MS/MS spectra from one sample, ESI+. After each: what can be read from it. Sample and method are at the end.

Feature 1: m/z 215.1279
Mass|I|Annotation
57.0702|0.286|C4H9+
69.0699|0.076|C5H9+
81.0699|0.407|C6H9+
83.0856|0.107|C6H11+
85.0648|0.350|C5H9O+
95.0856|1.000|C7H11+
105.0699|0.097|C8H9+
109.1012|0.366|C8H13+
119.0855|0.129|C9H11+ (loss of C2H8O4)
121.1012|0.145|C9H13+ (loss of C2H6O4)
123.0805|0.438|C8H11O+ (loss of C3H8O3)
123.1168|0.079|C9H15+ (loss of C2H4O4)
127.0754|0.080|C7H11O2+ (loss of C4H8O2)
127.1117|0.327|C8H15O+ (loss of C3H4O3)
133.1012|0.103|C10H13+ (loss of CH6O4)
137.0962|0.158|C9H13O+ (loss of C2H6O3)
141.0912|0.077|C8H13O2+ (loss of C3H6O2)
151.0754|0.214|C9H11O2+ (loss of C2H8O2)
151.1482|0.858|
155.1067|0.423|C9H15O2+ (loss of C2H4O2)
161.1327|0.186|
165.0911|0.143|C10H13O2+ (loss of CH6O2)
169.1587|0.355|
179.1431|0.180|
183.1016|0.246|C10H15O3+ (loss of CH4O)
197.1537|0.531|
201.1123|0.158|C10H17O4+ (loss of CH2)
215.1278|0.159|C11H19O4+ precursor
Interpretation: C11H19O4+; most likely C11H18O4 as [M+H]+. No structure assigned. Elutes at 1041 s.

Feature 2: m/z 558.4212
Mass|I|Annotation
57.0337|0.060|C3H5O+
59.0494|0.973|C3H7O+
77.9943|0.037|
115.0755|0.096|C6H11O2+
117.0910|1.000|C6H13O2+
131.0702|0.047|C6H11O3+
159.0305|0.039|
175.1329|0.546|C9H19O3+
218.8637|0.071|
218.8740|0.071|
233.1749|0.228|C12H25O4+
245.0790|0.043|
291.2156|0.054|
304.1636|0.051|
314.2776|0.047|
348.1469|0.038|
402.1698|0.042|
440.8484|0.041|
499.5261|0.044|
541.3950|0.085|C27H57O10+ (loss of NH3)
Interpretation: [M+NH4]+ of C27H56O10, probably PPG (9), CC(O)COC(C)COC(C)COC(C)COC(C)COC(C)COC(C)COC(C)COC(C)CO. Elutes at 1041 s.
Chance of each structure for C27H56O10 [M+NH4]+: PPG (9), CC(O)COC(C)COC(C)COC(C)COC(C)COC(C)COC(C)COC(C)COC(C)CO, p=85%; something else, p=15%

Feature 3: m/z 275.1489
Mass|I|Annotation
55.0545|0.072|C4H7+
69.0699|0.071|C5H9+
83.0856|0.410|C6H11+
111.0440|0.077|C6H7O2+
111.0805|0.372|C7H11O+
115.0390|0.575|C5H7O3+
115.0754|0.189|C6H11O2+
119.0857|0.069|C9H11+
129.0547|0.088|C6H9O3+
139.0754|0.170|C8H11O2+
143.0704|0.105|C7H11O3+
143.1068|0.282|C8H15O2+
157.0860|0.204|C8H13O3+
161.0810|0.107|C7H13O4+
187.1119|0.073|
189.1122|0.681|C9H17O4+ (loss of C4H6O2)
193.1223|0.107|C12H17O2+ (loss of CH6O4)
198.1570|0.166|
205.1222|0.070|
208.1413|0.241|
215.1069|0.159|
215.1432|0.093|
225.1486|0.123|
226.1520|1.000|
229.1223|0.077|
233.0921|0.074|
240.1680|0.100|
257.1538|0.098|
Interpretation: C13H23O6+; most likely C13H22O6 as [M+H]+. No structure assigned. A better scan would help confirm this. Elutes at 1042 s.

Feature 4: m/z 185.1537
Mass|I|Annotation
55.0546|0.178|C4H7+
57.0702|0.113|C4H9+
67.0544|0.107|C5H7+
69.0700|0.624|C5H9+
71.0492|0.111|C4H7O+
81.0699|0.211|C6H9+
83.0856|0.605|C6H11+
93.0700|0.253|C7H9+ (loss of C4H12O2)
95.0856|0.196|C7H11+ (loss of C4H10O2)
97.0649|0.251|C6H9O+ (loss of C5H12O)
97.1013|0.253|C7H13+ (loss of C4H8O2)
107.0856|0.441|C8H11+ (loss of C3H10O2)
109.1013|0.268|C8H13+ (loss of C3H8O2)
111.0441|1.000|
111.0805|0.233|C7H11O+ (loss of C4H10O)
121.1013|0.313|C9H13+ (loss of C2H8O2)
123.1168|0.108|C9H15+ (loss of C2H6O2)
125.0598|0.121|
125.0962|0.282|C8H13O+ (loss of C3H8O)
125.1326|0.162|C9H17+ (loss of C2H4O2)
139.1119|0.150|C9H15O+ (loss of C2H6O)
149.0963|0.111|
149.1326|0.728|C11H17+ (loss of 2 H2O)
153.0911|0.833|
153.1274|0.094|C10H17O+ (loss of CH4O)
167.1067|0.226|
167.1432|0.459|C11H19O+ (loss of H2O)
185.1536|0.208|C11H21O2+ precursor
Interpretation: The ion is C11H21O2+. Elutes at 1043 s.

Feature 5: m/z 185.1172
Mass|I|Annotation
55.0546|0.183|C4H7+
57.0702|0.121|C4H9+
67.0544|0.093|C5H7+
69.0700|0.579|C5H9+
71.0492|0.113|C4H7O+
81.0700|0.203|C6H9+
83.0856|0.556|C6H11+
93.0700|0.246|C7H9+ (loss of C3H8O3)
95.0856|0.179|C7H11+ (loss of C3H6O3)
97.0649|0.244|C6H9O+ (loss of C4H8O2)
97.1013|0.270|C7H13+ (loss of C3H4O3)
107.0856|0.464|C8H11+ (loss of C2H6O3)
109.1013|0.248|C8H13+ (loss of C2H4O3)
111.0441|1.000|C6H7O2+ (loss of C4H10O)
111.0805|0.237|C7H11O+ (loss of C3H6O2)
121.1013|0.321|C9H13+ (loss of CH2O2 + H2O)
123.1170|0.132|C9H15+ (loss of CH2O3)
125.0597|0.134|C7H9O2+ (loss of C3H8O)
125.0962|0.241|C8H13O+ (loss of C2H4O2)
125.1326|0.206|
139.1119|0.191|C9H15O+ (loss of CH2O2)
149.0962|0.135|C10H13O+ (loss of 2 H2O)
149.1326|0.737|
153.0911|0.814|C9H13O2+ (loss of CH4O)
157.1013|0.102|
167.1069|0.227|C10H15O2+ (loss of H2O)
167.1432|0.490|
185.1169|0.118|C10H17O3+ precursor
Interpretation: C10H17O3+; most likely C10H16O3 as [M+H]+. No structure assigned. Elutes at 1043 s.

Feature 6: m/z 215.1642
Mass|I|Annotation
57.0702|0.132|C4H9+
81.0700|0.309|C6H9+
85.0649|0.141|C5H9O+
95.0856|0.805|C7H11+
105.0700|0.179|C8H9+
109.1013|0.333|C8H13+
119.0856|0.137|C9H11+ (loss of C3H12O3)
121.1012|0.375|C9H13+ (loss of C3H10O3)
123.0805|0.904|
123.1169|0.242|C9H15+ (loss of C3H8O3)
127.1118|0.403|C8H15O+ (loss of C4H8O2)
133.1013|0.126|C10H13+ (loss of C2H10O3)
137.0962|0.235|C9H13O+ (loss of C3H10O2)
139.1119|0.346|C9H15O+ (loss of C3H8O2)
141.0911|0.117|C8H13O2+ (loss of C4H10O)
149.0963|0.224|C10H13O+ (loss of C2H10O2)
151.0755|1.000|
151.1483|0.309|C11H19+ (loss of CH2O2 + H2O)
155.1068|0.424|C9H15O2+ (loss of C3H8O)
161.1325|0.130|C12H17+ (loss of 3 H2O)
165.0911|0.210|
167.1067|0.221|C10H15O2+ (loss of C2H8O)
169.1587|0.145|C11H21O+ (loss of CH2O2)
183.1017|0.332|
197.0997|0.188|
197.1535|0.182|C12H21O2+ (loss of H2O)
201.1122|0.132|
215.1642|0.161|C12H23O3+ precursor
Interpretation: C12H23O3+; most likely C12H22O3 as [M+H]+. No structure assigned. Elutes at 1044 s.

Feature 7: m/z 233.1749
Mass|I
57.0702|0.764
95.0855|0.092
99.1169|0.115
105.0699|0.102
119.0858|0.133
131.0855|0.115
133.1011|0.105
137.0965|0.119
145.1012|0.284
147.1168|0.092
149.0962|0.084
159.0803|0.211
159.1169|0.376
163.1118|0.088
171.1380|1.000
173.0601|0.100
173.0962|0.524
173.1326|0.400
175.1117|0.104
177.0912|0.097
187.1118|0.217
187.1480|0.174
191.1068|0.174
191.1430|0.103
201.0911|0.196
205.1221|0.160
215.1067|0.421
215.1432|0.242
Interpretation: C12H25O4+; most likely C12H24O4 as [M+H]+. No structure assigned. Elutes at 1045 s.

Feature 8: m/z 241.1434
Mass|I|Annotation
85.0649|0.211|C5H9O+
93.0700|0.194|C7H9+
95.0856|0.210|C7H11+
107.0856|0.261|C8H11+
109.1013|0.192|C8H13+
111.0441|0.169|C6H7O2+
121.1012|0.449|C9H13+
125.0597|0.255|C7H9O2+
135.1169|0.491|C10H15+
139.0754|0.149|C8H11O2+
145.1013|0.337|C11H13+ (loss of C2H8O4)
149.0962|0.191|C10H13O+ (loss of C3H8O3)
163.1117|1.000|C11H15O+ (loss of C2H6O3)
167.0701|0.201|C9H11O3+ (loss of C4H10O)
167.1066|0.156|C10H15O2+ (loss of C3H6O2)
177.1638|0.212|
181.0859|0.231|C10H13O3+ (loss of C3H8O)
181.1224|0.411|C11H17O2+ (loss of C2H4O2)
191.1067|0.504|C12H15O2+ (loss of CH6O2)
195.1383|0.255|C12H19O2+ (loss of CH2O2)
199.0965|0.266|C10H15O4+ (loss of C3H6)
205.1222|0.266|C13H17O2+ (loss of 2 H2O)
209.1173|0.495|C12H17O3+ (loss of CH4O)
209.1536|0.172|
223.1330|0.423|C13H19O3+ (loss of H2O)
223.1694|0.431|
227.1278|0.369|C12H19O4+ (loss of CH2)
241.1434|0.472|C13H21O4+ precursor
Interpretation: The ion is C13H21O4+. A better scan would help confirm this. Elutes at 1046 s.

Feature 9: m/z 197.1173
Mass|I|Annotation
67.0544|0.211|C5H7+
69.0700|0.277|C5H9+
81.0700|0.735|C6H9+
83.0856|0.234|C6H11+
93.0700|0.207|C7H9+
95.0856|0.766|C7H11+
97.0649|0.200|C6H9O+
105.0700|0.296|C8H9+ (loss of C3H8O3)
107.0857|0.310|C8H11+ (loss of C3H6O3)
109.0649|0.236|C7H9O+ (loss of C4H8O2)
109.1013|0.533|C8H13+ (loss of C3H4O3)
119.0857|0.582|C9H11+ (loss of C2H6O3)
121.1013|0.837|C9H13+ (loss of C2H4O3)
123.0806|0.532|C8H11O+ (loss of C3H6O2)
123.1169|0.681|C9H15+ (loss of C2H2O3)
133.1014|0.217|C10H13+ (loss of CH2O2 + H2O)
137.0963|0.332|C9H13O+ (loss of C2H4O2)
137.1327|0.592|
141.0912|0.324|C8H13O2+ (loss of C3H4O)
147.1170|0.718|
151.1120|0.287|C10H15O+ (loss of CH2O2)
151.1483|0.234|
161.1327|0.759|
165.0913|0.319|C10H13O2+ (loss of CH4O)
165.1276|0.469|
179.1070|0.241|C11H15O2+ (loss of H2O)
179.1432|1.000|
197.1173|0.303|C11H17O3+ precursor
Interpretation: The ion is C11H17O3+. Elutes at 1050 s.

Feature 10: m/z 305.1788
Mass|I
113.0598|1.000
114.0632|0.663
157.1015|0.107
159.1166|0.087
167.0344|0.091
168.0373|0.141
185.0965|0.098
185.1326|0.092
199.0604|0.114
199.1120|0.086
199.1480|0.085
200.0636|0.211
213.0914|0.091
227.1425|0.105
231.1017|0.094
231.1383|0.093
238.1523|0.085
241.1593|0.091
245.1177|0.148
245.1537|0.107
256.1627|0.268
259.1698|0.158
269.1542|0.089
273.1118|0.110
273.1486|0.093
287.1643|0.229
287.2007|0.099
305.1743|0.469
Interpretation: The ion is C14H26NO6+. What was isolated is the M+1 isotope of that ion. Elutes at 1051 s.

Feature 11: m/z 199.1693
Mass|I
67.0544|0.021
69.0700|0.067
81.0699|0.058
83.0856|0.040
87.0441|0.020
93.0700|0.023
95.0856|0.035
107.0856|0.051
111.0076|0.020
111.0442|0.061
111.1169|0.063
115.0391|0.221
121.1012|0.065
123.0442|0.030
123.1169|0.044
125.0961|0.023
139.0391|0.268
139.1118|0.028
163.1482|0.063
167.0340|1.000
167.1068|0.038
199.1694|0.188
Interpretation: C12H23O2+; most likely C12H22O2 as [M+H]+. No structure assigned. Some main peaks are unassigned, so the spectrum may be mixed. Elutes at 1052 s.

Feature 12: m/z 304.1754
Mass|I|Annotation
69.0337|0.025|
113.0598|0.696|C6H9O2+
115.0391|0.132|C5H7O3+
139.0392|0.106|C7H7O3+
153.0548|0.051|C8H9O3+
167.0340|0.627|C8H7O4+
181.0496|0.171|
181.1588|0.024|
199.0602|1.000|
213.0758|0.224|
231.0866|0.067|C10H15O6+ (loss of C4H11N)
237.1488|0.058|
255.1229|0.023|
255.1591|0.131|
269.1747|0.027|
Interpretation: The ion is C14H26NO6+. Likely class: Carboxylic acids and derivatives. Elutes at 1052 s.

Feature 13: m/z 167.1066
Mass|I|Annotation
55.0181|0.120|C3H3O+
67.0544|0.075|C5H7+
69.0699|0.077|C5H9+ (loss of C5H6O2)
79.0542|0.119|C6H7+ (loss of C4H8O2)
81.0699|0.074|C6H9+ (loss of C4H6O2)
83.0491|0.123|C5H7O+ (loss of C5H8O)
93.0699|0.241|C7H9+ (loss of C3H6O2)
97.0284|0.152|C5H5O2+ (loss of C5H10)
97.0648|0.135|C6H9O+ (loss of C4H6O)
107.0492|0.129|C7H7O+ (loss of C3H8O)
107.0855|0.482|C8H11+ (loss of C2H4O2)
109.0648|0.083|C7H9O+ (loss of C3H6O)
109.1012|0.086|C8H13+ (loss of C2H2O2)
111.0077|0.218|
111.0440|0.238|C6H7O2+ (loss of C4H8)
111.0804|0.069|C7H11O+ (loss of C3H4O)
121.1012|0.411|C9H13+ (loss of CH2O2)
123.0440|0.117|C7H7O2+ (loss of C3H8)
125.0597|0.085|C7H9O2+ (loss of C3H6)
125.0961|0.071|C8H13O+ (loss of C2H2O)
131.0856|0.113|C10H11+ (loss of 2 H2O)
135.0441|0.311|
139.0390|0.732|
139.0754|0.115|C8H11O2+ (loss of C2H4)
139.1118|0.434|C9H15O+ (loss of CO)
149.0961|0.314|C10H13O+ (loss of H2O)
149.1326|0.186|
167.1067|1.000|C10H15O2+ precursor
Interpretation: C10H15O2+; most likely C10H14O2 as [M+H]+. No structure assigned. Elutes at 1054 s.

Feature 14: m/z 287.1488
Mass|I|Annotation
69.0701|0.087|C5H9+
95.0857|0.103|C7H11+
107.0856|0.085|C8H11+
111.1169|0.164|C8H15+
113.0597|0.579|C6H9O2+
115.0390|0.283|C5H7O3+
121.1011|0.085|C9H13+
135.0806|0.084|C9H11O+
139.0391|0.276|C7H7O3+
153.0547|0.097|C8H9O3+
167.0339|1.000|
167.1065|0.137|C10H15O2+
181.0493|0.182|
181.1587|0.096|C12H21O+
195.1013|0.119|C11H15O3+ (loss of C3H8O3)
195.1379|0.116|C12H19O2+ (loss of C2H4O4)
199.0601|0.876|C9H11O5+ (loss of C5H12O)
209.1538|0.169|C13H21O2+ (loss of CH2O4)
213.0762|0.131|C10H13O5+ (loss of C4H10O)
213.1275|0.074|
227.1063|0.150|
227.1433|0.141|
237.1486|0.170|
241.1222|0.090|
241.1588|0.093|
255.1590|0.249|
269.1176|0.092|
269.1541|0.131|
Interpretation: C14H23O6+; most likely C14H22O6 as [M+H]+. No structure assigned. Elutes at 1056 s.

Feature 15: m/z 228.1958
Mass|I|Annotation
71.0493|0.024|
99.0441|0.326|C5H7O2+
130.1591|1.000|C8H20N+ (loss of C5H6O2)
139.1119|0.021|
140.1150|0.047|
168.1099|0.033|
210.1207|0.023|
228.1958|0.364|C13H26NO2+ precursor
Interpretation: C13H26NO2+; most likely C13H25NO2 as [M+H]+. No structure assigned. Elutes at 1056 s.
Chance of each structure for C13H25NO2 [M+H]+: N-octyl-4-oxopentanamide, CCCCCCCCNC(=O)CCC(C)=O, p=35%; something else, p=65%

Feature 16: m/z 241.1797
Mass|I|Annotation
81.0699|0.065|C6H9+
95.0856|0.130|C7H11+
97.0648|0.117|C6H9O+
107.0856|0.085|C8H11+
113.0597|0.090|C6H9O2+
119.0854|0.075|C9H11+
121.1012|0.250|C9H13+
125.0598|0.162|C7H9O2+
131.0855|0.107|C10H11+
135.1168|0.200|C10H15+
139.1118|0.569|C9H15O+
145.1012|0.207|C11H13+ (loss of C3H12O3)
147.1168|0.095|C11H15+ (loss of C3H10O3)
149.0961|0.099|
153.1274|0.073|C10H17O+ (loss of C4H8O2)
163.1117|0.562|C11H15O+ (loss of C3H10O2)
167.1067|0.446|C10H15O2+ (loss of C4H10O)
173.0959|0.077|
177.1636|0.071|C13H21+ (loss of CH2O2 + H2O)
181.1223|0.276|C11H17O2+ (loss of C3H8O)
191.1066|0.537|
195.1380|0.074|C12H19O2+ (loss of C2H6O)
205.1227|0.115|
205.1588|0.086|C14H21O+ (loss of 2 H2O)
209.1173|0.754|
223.1331|0.154|
223.1693|0.278|C14H23O2+ (loss of H2O)
227.1278|1.000|
Interpretation: The ion is C14H25O3+. Elutes at 1056 s.

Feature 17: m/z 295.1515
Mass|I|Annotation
107.0855|0.087|C8H11+
109.0648|0.060|C7H9O+
119.0855|0.068|C9H11+
121.1014|0.078|C9H13+
123.0805|0.065|C8H11O+
125.0962|0.060|C8H13O+
131.0856|0.063|C10H11+
133.1012|0.070|C10H13+
135.1168|0.058|C10H15+
147.0804|0.074|C10H11O+
147.1169|0.067|C11H15+
161.0961|0.085|C11H13O+
175.1117|0.118|C12H15O+
179.1066|0.075|C11H15O2+
185.0960|0.057|C13H13O+
203.1065|0.150|C13H15O2+ (loss of CH9NaO3)
203.1433|0.064|C14H19O+ (loss of H5NaO4)
217.1226|0.146|C14H17O2+ (loss of H7NaO3)
221.1169|0.066|C13H17O3+ (loss of CH7NaO2)
235.1330|0.165|C14H19O3+ (loss of H5NaO2)
245.1172|0.087|
245.1536|0.069|
249.1484|0.070|
263.1284|0.128|
263.1645|0.145|
277.1440|0.090|
277.1800|0.124|
295.1517|1.000|C14H24NaO5+ precursor
Interpretation: C14H24NaO5+; most likely C14H24O5 as [M+Na]+. No structure assigned. This ion alone may not settle the call. Elutes at 1057 s.

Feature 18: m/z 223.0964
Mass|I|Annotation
81.0700|0.064|C6H9+
93.0699|0.076|C7H9+
95.0856|0.098|C7H11+
101.0598|0.107|C5H9O2+
107.0855|0.135|C8H11+
119.0856|0.053|C9H11+
121.1012|0.151|C9H13+
131.0858|0.053|C10H11+ (loss of C2H4O4)
135.0805|0.078|C9H11O+ (loss of C3H4O3)
135.1171|0.107|C10H15+ (loss of C2O4)
145.1013|0.122|C11H13+ (loss of CH2O4)
147.1169|0.118|
149.0234|1.000|C8H5O3+ (loss of C4H10O)
149.0962|0.144|C10H13O+ (loss of C2H2O3)
149.1326|0.169|
159.1170|0.054|
163.0753|0.080|C10H11O2+ (loss of C2H4O2)
163.1118|0.252|
163.1482|0.084|
177.0547|0.311|C10H9O3+ (loss of C2H6O)
177.1274|0.091|
177.1638|0.067|
187.1481|0.075|
191.0710|0.073|C11H11O3+ (loss of CH4O)
191.1068|0.133|
205.1225|0.109|
205.1589|0.133|
223.0965|0.457|C12H15O4+ precursor
Interpretation: Tentatively Diethyl phthalate, CCOC(=O)c1ccccc1C(=O)OCC or a related isomer (C12H14O4, [M+H]+). Elutes at 1057 s.
Chance of each structure for C12H14O4 [M+H]+: Diethyl phthalate, CCOC(=O)c1ccccc1C(=O)OCC, p=23%; something else, p=77%

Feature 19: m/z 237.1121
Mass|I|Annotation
81.0699|0.104|C6H9+
95.0855|0.120|C7H11+
107.0855|0.111|C8H11+
109.0649|0.117|C7H9O+
109.1013|0.095|C8H13+
117.0699|0.719|C9H9+
121.1012|0.163|C9H13+
123.0805|0.082|C8H11O+
131.0857|0.095|C10H11+
135.0805|0.094|C9H11O+
135.1169|0.084|C10H15+
145.0649|0.483|C10H9O+ (loss of C3H8O3)
145.1014|0.096|C11H13+ (loss of C2H4O4)
149.0961|0.128|C10H13O+ (loss of C3H4O3)
149.1326|0.117|C11H17+ (loss of C2O4)
159.1169|0.376|C12H15+ (loss of CH2O4)
163.0756|0.128|C10H11O2+ (loss of C3H6O2)
163.1118|0.132|C11H15O+ (loss of C2H2O3)
173.1328|0.081|
177.0912|0.902|C11H13O2+ (loss of C2H4O2)
177.1274|0.327|
179.1072|0.097|C11H15O2+ (loss of C2H2O2)
187.1481|0.081|
191.1430|0.098|
205.0862|0.416|C12H13O3+ (loss of CH4O)
205.1225|1.000|
219.1382|0.224|
237.1120|0.182|C13H17O4+ precursor
Interpretation: C13H17O4+; most likely C13H16O4 as [M+H]+. No structure assigned. Elutes at 1057 s.

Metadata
Listed for the study as a whole: Synechococcus, environmental samples
MS platform: Q Exactive HF
Preparation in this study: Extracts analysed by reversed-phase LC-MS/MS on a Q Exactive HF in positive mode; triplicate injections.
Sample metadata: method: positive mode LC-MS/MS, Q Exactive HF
Study: DOM Interlab-LCMS 2021 - Lab24
